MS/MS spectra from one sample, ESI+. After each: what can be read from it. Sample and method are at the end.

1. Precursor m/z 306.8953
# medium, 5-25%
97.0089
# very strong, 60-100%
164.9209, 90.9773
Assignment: Likely inorganic or metal-containing ion. Confidence 0.80. Retention 32.9 min. Energy setting: 27.5.

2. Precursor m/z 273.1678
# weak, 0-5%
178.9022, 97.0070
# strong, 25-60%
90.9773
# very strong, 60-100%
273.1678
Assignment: Ion formula C12H26NaO5+; adduct and structure open. This ion alone may not settle the call. The spectrum may be mixed. Retention 32.9 min. Energy setting: 27.5.

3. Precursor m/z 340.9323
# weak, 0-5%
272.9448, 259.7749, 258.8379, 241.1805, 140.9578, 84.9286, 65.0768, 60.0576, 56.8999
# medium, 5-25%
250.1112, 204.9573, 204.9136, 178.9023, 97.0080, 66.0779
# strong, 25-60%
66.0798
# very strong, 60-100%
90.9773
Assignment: Likely inorganic or metal-containing ion. Confidence 0.80. Retention 32.9 min. Energy setting: 27.5.

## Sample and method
Sample origin: Homo sapiens
Instrument: Thermo Q Exactive Orbitrap
Sample metadata: strain: TERT-hWA; time: day 6; extract: ACN phase; method: ACN phase; reversed phase C18; positive mode; material: Adipocyte spheroids; treatment: adipogenic differentiation cocktail
Dataset: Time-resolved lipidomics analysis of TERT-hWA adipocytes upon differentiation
